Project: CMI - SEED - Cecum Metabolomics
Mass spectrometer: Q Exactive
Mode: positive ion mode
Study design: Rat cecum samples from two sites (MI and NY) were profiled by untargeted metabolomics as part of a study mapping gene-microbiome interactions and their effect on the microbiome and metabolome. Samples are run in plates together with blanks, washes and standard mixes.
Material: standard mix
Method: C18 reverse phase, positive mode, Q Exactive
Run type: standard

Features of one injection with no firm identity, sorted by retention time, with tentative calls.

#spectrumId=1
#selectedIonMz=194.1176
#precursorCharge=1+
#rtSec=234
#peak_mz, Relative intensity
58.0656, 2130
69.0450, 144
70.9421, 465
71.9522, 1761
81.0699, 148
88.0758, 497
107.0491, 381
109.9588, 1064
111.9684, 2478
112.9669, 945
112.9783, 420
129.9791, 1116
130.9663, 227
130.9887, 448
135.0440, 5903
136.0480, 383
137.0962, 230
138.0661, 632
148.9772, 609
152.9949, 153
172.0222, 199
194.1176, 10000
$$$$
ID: C11H16NO2+; most likely C11H16NO2 as [M]+. No structure assigned.

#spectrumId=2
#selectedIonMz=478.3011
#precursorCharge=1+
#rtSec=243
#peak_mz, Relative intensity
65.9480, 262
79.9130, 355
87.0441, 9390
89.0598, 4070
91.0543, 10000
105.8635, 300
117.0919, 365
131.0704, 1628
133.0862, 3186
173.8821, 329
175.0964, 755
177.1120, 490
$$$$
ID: Tentatively OCCOCCOCCOCCOCCOCCOCCOCCOCc1ccccc1 (C23H40O9, [M+NH4]+). Likely class: Benzene and substituted derivatives. Estimated probability 0.63.
Assigned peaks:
  177.1120 C8H17O4+
  175.0964 C8H15O4+
  133.0862 C6H13O3+
  131.0704 C6H11O3+
  91.0543 C7H7+
  89.0598 C4H9O2+
  87.0441 C4H7O2+
Structure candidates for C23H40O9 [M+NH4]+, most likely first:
  OCCOCCOCCOCCOCCOCCOCCOCCOCc1ccccc1 (0.63)
  OCCOCCOCCOCCOCCOCCOCCOCC(O)Cc1ccccc1 (0.03)
  none of these (0.34)

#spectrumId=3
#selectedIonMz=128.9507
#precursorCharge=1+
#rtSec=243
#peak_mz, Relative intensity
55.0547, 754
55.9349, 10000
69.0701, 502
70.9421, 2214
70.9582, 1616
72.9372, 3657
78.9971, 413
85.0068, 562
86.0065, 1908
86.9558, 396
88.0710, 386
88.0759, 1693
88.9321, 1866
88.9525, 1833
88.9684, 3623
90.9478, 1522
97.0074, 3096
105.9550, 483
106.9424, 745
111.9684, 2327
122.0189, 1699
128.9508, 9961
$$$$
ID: Reads as inorganic or metal-containing ion. Estimated probability 0.80.

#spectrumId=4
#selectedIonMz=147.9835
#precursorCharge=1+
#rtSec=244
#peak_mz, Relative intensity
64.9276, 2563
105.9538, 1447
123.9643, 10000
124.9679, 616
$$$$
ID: Reads as inorganic or metal-containing ion. Estimated probability 0.80.

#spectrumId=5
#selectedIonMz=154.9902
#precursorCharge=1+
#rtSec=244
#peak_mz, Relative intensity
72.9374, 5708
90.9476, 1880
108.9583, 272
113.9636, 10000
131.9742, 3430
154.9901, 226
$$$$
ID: Reads as inorganic or metal-containing ion. Estimated probability 0.80.

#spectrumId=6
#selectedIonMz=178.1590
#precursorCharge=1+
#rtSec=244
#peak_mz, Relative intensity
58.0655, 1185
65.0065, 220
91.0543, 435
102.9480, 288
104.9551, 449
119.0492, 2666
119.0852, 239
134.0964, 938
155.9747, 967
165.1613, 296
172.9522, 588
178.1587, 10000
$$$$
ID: Best ion formula, uncertain: C12H20N+.

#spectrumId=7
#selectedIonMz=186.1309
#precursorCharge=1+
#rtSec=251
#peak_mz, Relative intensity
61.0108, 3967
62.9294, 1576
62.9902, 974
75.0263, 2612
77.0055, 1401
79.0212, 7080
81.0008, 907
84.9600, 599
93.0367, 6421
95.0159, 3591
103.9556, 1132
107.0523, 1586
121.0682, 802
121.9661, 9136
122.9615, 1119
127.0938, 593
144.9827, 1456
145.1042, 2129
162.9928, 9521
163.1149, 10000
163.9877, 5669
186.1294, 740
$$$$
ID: Best ion formula, uncertain: C10H20NS+. A better scan would help confirm this. Some main peaks are unassigned, so the spectrum may be mixed.

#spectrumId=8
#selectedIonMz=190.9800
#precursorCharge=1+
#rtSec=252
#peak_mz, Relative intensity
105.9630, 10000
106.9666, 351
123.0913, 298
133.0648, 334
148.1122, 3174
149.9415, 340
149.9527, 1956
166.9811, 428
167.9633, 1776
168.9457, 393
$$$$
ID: Reads as inorganic or metal-containing ion. Estimated probability 0.80.
